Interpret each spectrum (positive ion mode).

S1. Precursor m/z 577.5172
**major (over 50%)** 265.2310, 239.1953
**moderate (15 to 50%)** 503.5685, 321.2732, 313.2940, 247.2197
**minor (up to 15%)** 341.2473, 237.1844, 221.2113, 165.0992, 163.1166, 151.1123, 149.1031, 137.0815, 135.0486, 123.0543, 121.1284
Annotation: Composition C37H69O4+; not identified further. This scan alone may not settle the call. Retention 4250 s.

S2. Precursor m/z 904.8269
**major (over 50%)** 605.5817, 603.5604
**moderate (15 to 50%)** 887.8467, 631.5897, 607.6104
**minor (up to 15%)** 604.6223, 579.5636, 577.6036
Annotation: Composition C57H110NO6+; not identified further. This scan alone may not settle the call. Retention 4272 s.

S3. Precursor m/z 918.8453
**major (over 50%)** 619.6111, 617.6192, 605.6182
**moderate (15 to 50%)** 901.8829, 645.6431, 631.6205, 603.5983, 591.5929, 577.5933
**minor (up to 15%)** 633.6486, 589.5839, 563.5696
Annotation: Tentative composition C58H112NO6+. This scan alone may not settle the call. Retention 4252 s.

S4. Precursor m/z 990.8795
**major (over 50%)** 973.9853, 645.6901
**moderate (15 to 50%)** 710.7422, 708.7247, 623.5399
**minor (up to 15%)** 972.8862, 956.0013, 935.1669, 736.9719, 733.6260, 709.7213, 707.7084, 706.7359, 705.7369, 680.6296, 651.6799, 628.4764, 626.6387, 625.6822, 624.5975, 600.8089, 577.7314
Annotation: Tentative composition C65H116NO5+. Another ion of the same compound would help confirm this. Retention 4292 s.

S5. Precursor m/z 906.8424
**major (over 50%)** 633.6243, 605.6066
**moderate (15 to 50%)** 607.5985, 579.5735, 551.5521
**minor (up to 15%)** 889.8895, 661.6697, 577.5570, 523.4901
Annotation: Tentative composition C57H112NO6+. This scan alone may not settle the call. Retention 4295 s.

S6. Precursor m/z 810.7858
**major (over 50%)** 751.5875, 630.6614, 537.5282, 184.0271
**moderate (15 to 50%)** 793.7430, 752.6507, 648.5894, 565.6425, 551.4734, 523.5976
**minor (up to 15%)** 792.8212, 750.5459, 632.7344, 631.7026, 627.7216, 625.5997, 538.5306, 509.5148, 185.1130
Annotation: Tentative composition C51H104NO5+. This scan alone may not settle the call. Some main peaks are unassigned, so the spectrum may be mixed. Retention 4314 s.

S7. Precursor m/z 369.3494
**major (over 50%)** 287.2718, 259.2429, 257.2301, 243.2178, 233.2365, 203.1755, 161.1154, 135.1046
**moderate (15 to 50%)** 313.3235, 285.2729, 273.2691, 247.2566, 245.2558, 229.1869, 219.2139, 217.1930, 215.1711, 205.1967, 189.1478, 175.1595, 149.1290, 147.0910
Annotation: Composition C27H45+; not identified further. This scan alone may not settle the call. Some main peaks are unassigned, so the spectrum may be mixed. Retention 4323 s.

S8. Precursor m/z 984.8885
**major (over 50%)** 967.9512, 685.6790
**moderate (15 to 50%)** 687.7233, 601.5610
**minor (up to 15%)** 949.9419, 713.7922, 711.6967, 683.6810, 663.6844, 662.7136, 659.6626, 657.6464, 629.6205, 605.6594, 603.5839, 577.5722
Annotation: Fragments: 711.6967 C49H91O2+, 662.7136 C45H92NO+, 629.6205 C43H81O2+. Tentative composition C63H118NO6+. Retention 4288 s.

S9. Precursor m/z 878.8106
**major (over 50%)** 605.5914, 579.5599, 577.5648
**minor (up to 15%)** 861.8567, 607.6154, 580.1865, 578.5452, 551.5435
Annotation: Tentative composition C55H108NO6+. This scan alone may not settle the call. Retention 4280 s.

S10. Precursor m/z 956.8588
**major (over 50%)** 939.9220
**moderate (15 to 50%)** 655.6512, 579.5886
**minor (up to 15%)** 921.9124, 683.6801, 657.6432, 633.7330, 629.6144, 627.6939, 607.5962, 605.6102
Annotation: Tentative composition C61H114NO6+. Retention 4257 s.

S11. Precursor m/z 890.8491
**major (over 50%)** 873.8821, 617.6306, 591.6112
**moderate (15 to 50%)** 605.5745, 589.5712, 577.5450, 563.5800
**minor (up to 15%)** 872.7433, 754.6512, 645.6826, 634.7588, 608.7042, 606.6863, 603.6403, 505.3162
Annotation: Tentative composition C57H112NO5+. This scan alone may not settle the call. Retention 4324 s.

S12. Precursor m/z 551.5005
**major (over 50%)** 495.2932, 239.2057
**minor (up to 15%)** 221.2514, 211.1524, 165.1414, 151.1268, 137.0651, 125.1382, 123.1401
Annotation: Composition C35H67O4+; not identified further. This scan alone may not settle the call. Retention 4282 s.

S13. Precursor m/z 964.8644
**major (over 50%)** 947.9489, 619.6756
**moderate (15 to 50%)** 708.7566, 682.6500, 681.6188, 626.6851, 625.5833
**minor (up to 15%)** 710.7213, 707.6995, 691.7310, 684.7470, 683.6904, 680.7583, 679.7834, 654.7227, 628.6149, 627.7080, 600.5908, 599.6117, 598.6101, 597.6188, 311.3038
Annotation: Peaks explained: 708.7566 C47H98NO2+, 600.5908 C37H78NO4+, 598.6101 C38H80NO3+. Tentative composition C63H114NO5+. Retention 4287 s.

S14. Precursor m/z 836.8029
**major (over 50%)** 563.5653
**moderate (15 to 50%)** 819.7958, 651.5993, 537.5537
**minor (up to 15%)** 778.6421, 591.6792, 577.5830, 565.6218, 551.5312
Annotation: Tentative composition C53H106NO5+. This scan alone may not settle the call. Retention 4269 s.

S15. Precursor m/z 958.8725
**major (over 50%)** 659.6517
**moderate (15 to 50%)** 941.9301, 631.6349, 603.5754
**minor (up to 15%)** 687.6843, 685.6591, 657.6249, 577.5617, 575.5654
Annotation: Composition C61H116NO6+; not identified further. This scan alone may not settle the call. Retention 4271 s.

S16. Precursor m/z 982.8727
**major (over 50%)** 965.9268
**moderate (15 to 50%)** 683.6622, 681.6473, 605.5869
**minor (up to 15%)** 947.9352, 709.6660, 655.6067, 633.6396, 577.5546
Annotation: Fragments: 709.6660 C45H89O5+, 577.5546 C38H73O3+. Tentative composition C63H116NO6+. Some main peaks are unassigned, so the spectrum may be mixed. Retention 4242 s.

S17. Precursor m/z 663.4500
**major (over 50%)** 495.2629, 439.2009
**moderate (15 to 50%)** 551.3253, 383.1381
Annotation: Fragment formulas: 551.3253 C34H48O4P+, 495.2629 C30H40O4P+, 439.2009 C26H32O4P+, 383.1381 C22H24O4P+. [M+H]+ of C42H63O4P; probably Tris(2,4-di-tert-butylphenyl)phosphate, CC(C)(C)c1ccc(OP(=O)(Oc2ccc(C(C)(C)C)cc2C(C)(C)C)Oc2ccc(C(C)(C)C)cc2C(C)(C)C)c(C(C)(C)C)c1 or a near isomer. Class: Organic phosphoric acids and derivatives. Retention 4297 s.
Possible structures for C42H63O4P [M+H]+ (probability): Tris(2,4-di-tert-butylphenyl)phosphate, CC(C)(C)c1ccc(OP(=O)(Oc2ccc(C(C)(C)C)cc2C(C)(C)C)Oc2ccc(C(C)(C)C)cc2C(C)(C)C)c(C(C)(C)C)c1 (0.43) | tris(3,5-ditert-butylphenyl) phosphate, CC(C)(C)c1cc(OP(=O)(Oc2cc(C(C)(C)C)cc(C(C)(C)C)c2)Oc2cc(C(C)(C)C)cc(C(C)(C)C)c2)cc(C(C)(C)C)c1 (0.03) | other (0.54)

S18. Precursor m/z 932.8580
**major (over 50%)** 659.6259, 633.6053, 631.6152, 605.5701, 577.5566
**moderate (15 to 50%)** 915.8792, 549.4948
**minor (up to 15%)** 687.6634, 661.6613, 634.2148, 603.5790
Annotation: Composition C59H114NO6+; not identified further. This scan alone may not settle the call. Retention 4277 s.

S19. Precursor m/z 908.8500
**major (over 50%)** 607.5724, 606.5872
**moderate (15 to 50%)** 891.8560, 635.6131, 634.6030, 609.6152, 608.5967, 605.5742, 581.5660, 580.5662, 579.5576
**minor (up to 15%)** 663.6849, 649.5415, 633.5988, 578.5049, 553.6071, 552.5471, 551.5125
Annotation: Tentative composition C57H112NO6+. The selected precursor is its M+2 isotope peak. Retention 4299 s.

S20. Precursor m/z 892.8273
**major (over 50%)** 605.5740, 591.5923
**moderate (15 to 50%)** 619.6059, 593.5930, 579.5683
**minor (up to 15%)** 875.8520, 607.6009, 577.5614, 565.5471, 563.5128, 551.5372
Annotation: Tentative composition C56H110NO6+. This scan alone may not settle the call. Retention 4266 s.

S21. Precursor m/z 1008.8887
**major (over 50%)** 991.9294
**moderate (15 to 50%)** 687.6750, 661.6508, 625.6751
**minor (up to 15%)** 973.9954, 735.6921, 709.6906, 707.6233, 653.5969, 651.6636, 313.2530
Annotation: Fragments: 687.6750 C50H87+, 651.6636 C43H87O3+. Tentative composition C65H118NO6+. Retention 4274 s.

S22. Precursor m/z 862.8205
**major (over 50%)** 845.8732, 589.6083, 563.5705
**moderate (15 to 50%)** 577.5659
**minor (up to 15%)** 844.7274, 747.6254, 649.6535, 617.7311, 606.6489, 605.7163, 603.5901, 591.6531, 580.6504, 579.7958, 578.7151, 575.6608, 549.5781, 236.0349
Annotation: Tentative composition C55H108NO5+. This scan alone may not settle the call. Retention 4254 s.

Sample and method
Source: Homo sapiens
Mass spectrometer: LTQ Orbitrap Velos
Preparation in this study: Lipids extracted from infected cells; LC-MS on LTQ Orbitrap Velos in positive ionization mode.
Run details: strain: 2B4; treatment: mock infection; material: cells; time: 48 h post-infection; dose: MOI 5; method: lipidomics, positive ionization, LTQ Orbitrap Velos
Data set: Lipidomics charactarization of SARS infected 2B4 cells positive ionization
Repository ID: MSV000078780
